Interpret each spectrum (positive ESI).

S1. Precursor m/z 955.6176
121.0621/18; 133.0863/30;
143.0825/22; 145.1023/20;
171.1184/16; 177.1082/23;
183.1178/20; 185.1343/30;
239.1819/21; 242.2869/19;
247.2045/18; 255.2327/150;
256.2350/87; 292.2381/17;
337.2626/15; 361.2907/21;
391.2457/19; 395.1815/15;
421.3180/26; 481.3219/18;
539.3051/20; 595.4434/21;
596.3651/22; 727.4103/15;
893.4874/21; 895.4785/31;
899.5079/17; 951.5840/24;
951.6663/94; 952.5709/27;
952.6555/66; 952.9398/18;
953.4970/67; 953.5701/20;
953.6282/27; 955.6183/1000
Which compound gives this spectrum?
Ion formula C46H92NaO18+; adduct and structure open. This ion alone may not settle the call. RT 6.8 min.

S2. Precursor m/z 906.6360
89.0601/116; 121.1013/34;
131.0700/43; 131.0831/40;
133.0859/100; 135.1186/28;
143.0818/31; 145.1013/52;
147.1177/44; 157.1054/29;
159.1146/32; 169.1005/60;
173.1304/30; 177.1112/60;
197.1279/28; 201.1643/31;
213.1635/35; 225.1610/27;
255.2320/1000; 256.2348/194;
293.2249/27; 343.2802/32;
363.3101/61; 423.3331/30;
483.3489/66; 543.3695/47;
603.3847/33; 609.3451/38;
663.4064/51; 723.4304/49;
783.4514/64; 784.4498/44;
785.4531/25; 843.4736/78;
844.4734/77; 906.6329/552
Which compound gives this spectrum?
[M+NH4]+ of C44H88O17; probably CCCCCCCCCCCCCC(=O)OCCOCCOCCOCCOCCOCCOCCOCCOCCOCCOCCOCCOCCOCCOCCO or a near isomer. Class: Fatty Acyls. A better scan would help confirm this. Estimated probability 0.72. RT 6.8 min.
Peak formulas, by exact mass: m/z 906.6329 C44H92NO17+ (precursor); m/z 543.3695 C26H55O11+; m/z 363.3101 C20H43O5+; m/z 255.2320 C16H31O2+; m/z 169.1005 C13H13+; m/z 145.1013 C11H13+; m/z 131.0700 C6H11O3+; m/z 89.0601 C4H9O2+
Structure candidates for C44H88O17 [M+NH4]+, most likely first: 0.72 CCCCCCCCCCCCCC(=O)OCCOCCOCCOCCOCCOCCOCCOCCOCCOCCOCCOCCOCCOCCOCCO; 0.28 other

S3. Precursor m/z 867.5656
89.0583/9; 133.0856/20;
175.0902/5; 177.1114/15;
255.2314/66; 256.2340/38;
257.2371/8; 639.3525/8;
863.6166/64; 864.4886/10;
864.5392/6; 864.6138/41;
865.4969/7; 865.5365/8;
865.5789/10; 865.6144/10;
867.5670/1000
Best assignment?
Tentative composition C42H84NaO16+. This ion alone may not settle the call. RT 6.8 min.

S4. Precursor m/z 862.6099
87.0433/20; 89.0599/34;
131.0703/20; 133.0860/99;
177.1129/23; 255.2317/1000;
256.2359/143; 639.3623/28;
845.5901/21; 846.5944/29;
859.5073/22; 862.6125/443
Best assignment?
[M+NH4]+ of C42H84O16; probably CCCCCCCCCCCCCC(=O)OCCOCCOCCOCCOCCOCCOCCOCCOCCOCCOCCOCCOCCOCCO or a near isomer. Class: Fatty Acyls. Estimated probability 0.78. RT 6.8 min.
Peak formulas, by exact mass: m/z 862.6125 C42H88NO16+ (precursor); m/z 255.2317 C16H31O2+
Structure candidates for C42H84O16 [M+NH4]+, most likely first: 0.78 CCCCCCCCCCCCCC(=O)OCCOCCOCCOCCOCCOCCOCCOCCOCCOCCOCCOCCOCCOCCO; 0.22 other

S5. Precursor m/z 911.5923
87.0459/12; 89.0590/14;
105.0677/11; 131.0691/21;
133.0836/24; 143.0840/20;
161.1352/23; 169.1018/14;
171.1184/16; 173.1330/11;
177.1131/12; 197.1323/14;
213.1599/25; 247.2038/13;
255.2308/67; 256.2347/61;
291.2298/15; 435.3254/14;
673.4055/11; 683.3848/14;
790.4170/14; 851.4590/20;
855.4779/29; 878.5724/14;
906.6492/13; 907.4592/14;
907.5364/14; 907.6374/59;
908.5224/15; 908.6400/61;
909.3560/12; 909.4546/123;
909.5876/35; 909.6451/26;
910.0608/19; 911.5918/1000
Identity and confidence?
Tentative composition C62H80NaO4+. This ion alone may not settle the call. RT 6.8 min.

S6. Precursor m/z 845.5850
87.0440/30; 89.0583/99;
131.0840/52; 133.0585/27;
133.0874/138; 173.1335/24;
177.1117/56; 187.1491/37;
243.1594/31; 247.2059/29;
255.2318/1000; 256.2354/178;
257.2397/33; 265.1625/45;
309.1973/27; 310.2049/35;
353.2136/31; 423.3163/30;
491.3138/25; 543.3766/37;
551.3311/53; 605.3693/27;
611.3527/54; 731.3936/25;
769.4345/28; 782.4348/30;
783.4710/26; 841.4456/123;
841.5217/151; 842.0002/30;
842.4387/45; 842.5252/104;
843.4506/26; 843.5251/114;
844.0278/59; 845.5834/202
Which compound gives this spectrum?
Tentatively CCCCCCCCCCCCCC(=O)OCCOCCOCCOCCOCCOCCOCCOCCOCCOCCOCCOCCOCCOCCO or a related isomer (C42H84O16, [M+H]+). A better scan would help confirm this. Estimated probability 0.56. RT 6.8 min.
Peak formulas, by exact mass: m/z 845.5834 C42H85O16+ (precursor); m/z 265.1625 C12H25O6+; m/z 255.2318 C16H31O2+
Structure candidates for C42H84O16 [M+H]+, most likely first: 0.56 CCCCCCCCCCCCCC(=O)OCCOCCOCCOCCOCCOCCOCCOCCOCCOCCOCCOCCOCCOCCO; 0.44 other

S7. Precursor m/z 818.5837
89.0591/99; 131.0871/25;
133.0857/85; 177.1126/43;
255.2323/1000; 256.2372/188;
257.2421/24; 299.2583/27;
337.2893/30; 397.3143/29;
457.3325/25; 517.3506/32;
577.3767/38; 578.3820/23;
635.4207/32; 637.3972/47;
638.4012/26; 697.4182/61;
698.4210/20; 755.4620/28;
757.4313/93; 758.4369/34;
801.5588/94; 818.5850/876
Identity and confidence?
Tentatively CCCCCCCCCCCCCC(=O)OCCOCCOCCOCCOCCOCCOCCOCCOCCOCCOCCOCCOCCO or a related isomer (C40H80O15, [M+NH4]+). A better scan would help confirm this. Estimated probability 0.64. RT 6.8 min.
Peak formulas, by exact mass: m/z 818.5850 C40H84NO15+ (precursor); m/z 801.5588 C40H81O15+ (NH3 lost); m/z 255.2323 C16H31O2+; m/z 89.0591 C4H9O2+
Structure candidates for C40H80O15 [M+NH4]+, most likely first: 0.64 CCCCCCCCCCCCCC(=O)OCCOCCOCCOCCOCCOCCOCCOCCOCCOCCOCCOCCOCCO; 0.36 other

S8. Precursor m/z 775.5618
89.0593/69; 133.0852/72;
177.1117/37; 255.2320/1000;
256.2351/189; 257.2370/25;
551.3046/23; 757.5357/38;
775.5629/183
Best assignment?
Tentative composition C39H81O14+. What was isolated is the M+2 isotope of that ion. Estimated probability 0.67. RT 6.8 min.

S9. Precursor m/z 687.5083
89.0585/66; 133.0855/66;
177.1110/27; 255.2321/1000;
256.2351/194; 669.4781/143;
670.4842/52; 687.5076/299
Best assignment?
Tentative composition C35H73O12+. Class: Organooxygen compounds. What was isolated is the M+2 isotope of that ion. Estimated probability 0.73. RT 6.9 min.

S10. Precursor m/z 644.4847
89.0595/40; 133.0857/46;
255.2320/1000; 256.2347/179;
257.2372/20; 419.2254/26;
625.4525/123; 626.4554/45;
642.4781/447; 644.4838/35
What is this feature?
Tentative composition C34H71KNO7+. This ion alone may not settle the call. Estimated probability 0.74. RT 6.9 min.
Peak formulas, by exact mass: m/z 255.2320 C16H31O2+

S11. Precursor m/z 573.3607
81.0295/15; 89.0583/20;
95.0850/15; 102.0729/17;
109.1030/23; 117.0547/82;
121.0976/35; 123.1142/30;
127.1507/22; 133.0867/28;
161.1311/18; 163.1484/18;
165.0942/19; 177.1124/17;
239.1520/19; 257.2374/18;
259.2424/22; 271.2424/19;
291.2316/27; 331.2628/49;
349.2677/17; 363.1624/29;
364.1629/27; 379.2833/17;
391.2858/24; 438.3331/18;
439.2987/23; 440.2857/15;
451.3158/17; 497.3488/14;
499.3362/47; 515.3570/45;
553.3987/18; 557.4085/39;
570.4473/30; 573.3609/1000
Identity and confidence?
Ion formula C28H54NaO10+; adduct and structure open. A better scan would help confirm this. RT 6.9 min.

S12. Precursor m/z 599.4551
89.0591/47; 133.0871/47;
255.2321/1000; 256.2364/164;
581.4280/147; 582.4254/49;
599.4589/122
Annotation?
Tentative formulas, best first: C35H59N4O4+, score 0.17. RT 6.9 min.

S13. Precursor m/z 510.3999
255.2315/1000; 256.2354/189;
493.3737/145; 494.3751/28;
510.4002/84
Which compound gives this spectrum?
Tentatively CCCCCCCCCCCCCC(=O)OCCOCCOCCOCCOCCOCCO or a related isomer (C26H52O8, [M+NH4]+). Class: Fatty Acyls. Estimated probability 0.60. RT 6.9 min.
Peak formulas, by exact mass: m/z 510.4002 C26H56NO8+ (precursor); m/z 493.3737 C26H53O8+ (NH3 lost); m/z 255.2315 C16H31O2+
Structure candidates for C26H52O8 [M+NH4]+, most likely first: 0.60 CCCCCCCCCCCCCC(=O)OCCOCCOCCOCCOCCOCCO; 0.40 other

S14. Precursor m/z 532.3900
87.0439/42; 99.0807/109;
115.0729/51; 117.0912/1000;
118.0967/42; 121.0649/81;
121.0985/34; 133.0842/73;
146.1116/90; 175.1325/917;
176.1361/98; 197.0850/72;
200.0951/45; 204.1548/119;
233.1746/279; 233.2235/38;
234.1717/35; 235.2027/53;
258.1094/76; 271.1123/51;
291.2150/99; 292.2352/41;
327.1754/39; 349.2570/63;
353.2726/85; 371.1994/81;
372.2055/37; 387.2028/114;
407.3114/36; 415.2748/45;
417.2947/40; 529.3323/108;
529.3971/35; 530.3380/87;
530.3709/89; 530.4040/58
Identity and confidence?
Low-mass fragments fit 121.0649 C8H9O+, 117.0912 C6H13O2+, 99.0807 C6H11O+. RT 7.0 min.

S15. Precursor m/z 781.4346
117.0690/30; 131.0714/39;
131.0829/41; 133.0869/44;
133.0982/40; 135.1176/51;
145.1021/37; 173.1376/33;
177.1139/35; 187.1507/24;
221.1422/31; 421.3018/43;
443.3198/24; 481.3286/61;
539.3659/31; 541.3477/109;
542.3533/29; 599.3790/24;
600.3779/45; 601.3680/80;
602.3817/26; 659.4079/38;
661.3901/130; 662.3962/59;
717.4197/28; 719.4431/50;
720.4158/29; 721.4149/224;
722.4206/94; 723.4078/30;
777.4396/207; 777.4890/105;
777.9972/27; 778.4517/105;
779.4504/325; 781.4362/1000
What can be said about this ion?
Tentative composition C39H66NaO14+. A better scan would help confirm this. RT 7.0 min.

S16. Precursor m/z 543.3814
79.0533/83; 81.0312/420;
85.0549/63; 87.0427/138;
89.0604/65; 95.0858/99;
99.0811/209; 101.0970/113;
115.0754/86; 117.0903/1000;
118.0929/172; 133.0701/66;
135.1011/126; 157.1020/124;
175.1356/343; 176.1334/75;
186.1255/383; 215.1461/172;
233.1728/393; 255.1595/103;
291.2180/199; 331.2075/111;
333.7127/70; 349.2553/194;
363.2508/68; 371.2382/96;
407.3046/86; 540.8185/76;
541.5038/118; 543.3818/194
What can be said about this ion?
Low-mass fragments fit 135.1011 C6H15O3+, 115.0754 C6H11O2+, 99.0811 C6H11O+, 95.0858 C7H11+, 89.0604 C4H9O2+, 79.0533 C6H7+. RT 7.0 min.

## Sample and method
Source: Homo sapiens
Acquired on: maXis
Study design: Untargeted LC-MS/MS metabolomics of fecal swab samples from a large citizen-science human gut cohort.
Clinical group: unhealthy (not otherwise specified)
Extract: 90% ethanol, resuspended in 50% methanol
Material: feces
Project: AmericanGut3K dataset
MassIVE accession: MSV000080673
